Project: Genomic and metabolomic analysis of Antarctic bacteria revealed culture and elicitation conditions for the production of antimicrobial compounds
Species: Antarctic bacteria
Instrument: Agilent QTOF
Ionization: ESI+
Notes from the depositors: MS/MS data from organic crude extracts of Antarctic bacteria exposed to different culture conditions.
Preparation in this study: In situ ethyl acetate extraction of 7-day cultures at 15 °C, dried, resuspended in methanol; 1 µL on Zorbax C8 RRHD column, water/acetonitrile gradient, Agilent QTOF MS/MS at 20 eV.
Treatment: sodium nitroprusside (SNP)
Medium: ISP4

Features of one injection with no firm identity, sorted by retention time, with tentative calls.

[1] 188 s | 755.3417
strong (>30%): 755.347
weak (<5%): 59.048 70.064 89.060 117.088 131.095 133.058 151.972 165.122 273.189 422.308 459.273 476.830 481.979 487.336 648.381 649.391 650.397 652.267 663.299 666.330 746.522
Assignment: By mass alone: 89.060 C4H9O2+, 70.064 C4H8N+, 59.048 C3H7O+. Commonly read as 89.060 (polyethylene glycol unit), 70.064 (proline immonium), though other structures fit.

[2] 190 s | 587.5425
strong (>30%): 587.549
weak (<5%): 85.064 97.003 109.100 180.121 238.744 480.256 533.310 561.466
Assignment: Tentatively N-[2-(hexadecanoylamino)ethyl]octadecanamide, CCCCCCCCCCCCCCCCCC(=O)NCCNC(=O)CCCCCCCCCCCCCCC or a related isomer (C36H72N2O2, [M+Na]+). Another ion of the same compound would help confirm this. Estimated probability 0.67.
Peak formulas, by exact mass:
- 85.064 C5H9O+
- 587.549 precursor

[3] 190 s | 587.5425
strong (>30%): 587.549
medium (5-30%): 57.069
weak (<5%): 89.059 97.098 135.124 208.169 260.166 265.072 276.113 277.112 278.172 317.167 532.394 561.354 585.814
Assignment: The ion is C36H72N2NaO2+. Another ion of the same compound would help confirm this.

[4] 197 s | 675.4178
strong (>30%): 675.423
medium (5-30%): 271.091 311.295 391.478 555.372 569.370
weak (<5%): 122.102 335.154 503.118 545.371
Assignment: Ion formula probably C40H60NaO7+. This scan alone may not settle the call.

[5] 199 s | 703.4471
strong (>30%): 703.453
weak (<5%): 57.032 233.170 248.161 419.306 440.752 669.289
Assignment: Ion formula probably C42H64NaO7+. This scan alone may not settle the call.

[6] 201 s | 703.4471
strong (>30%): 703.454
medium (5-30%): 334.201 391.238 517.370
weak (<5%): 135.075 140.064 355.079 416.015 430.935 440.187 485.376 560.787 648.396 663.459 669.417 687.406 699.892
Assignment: Ion formula probably C42H64NaO7+. This scan alone may not settle the call.

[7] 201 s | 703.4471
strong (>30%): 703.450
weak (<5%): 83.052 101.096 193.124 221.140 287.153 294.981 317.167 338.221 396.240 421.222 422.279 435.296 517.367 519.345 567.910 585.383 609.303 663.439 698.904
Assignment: Ion formula probably C42H64NaO7+. This scan alone may not settle the call.

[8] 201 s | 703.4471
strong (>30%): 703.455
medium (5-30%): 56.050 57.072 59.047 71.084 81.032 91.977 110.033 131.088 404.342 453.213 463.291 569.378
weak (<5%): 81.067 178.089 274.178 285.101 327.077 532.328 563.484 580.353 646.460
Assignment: Ion formula probably C42H64NaO7+. This scan alone may not settle the call.
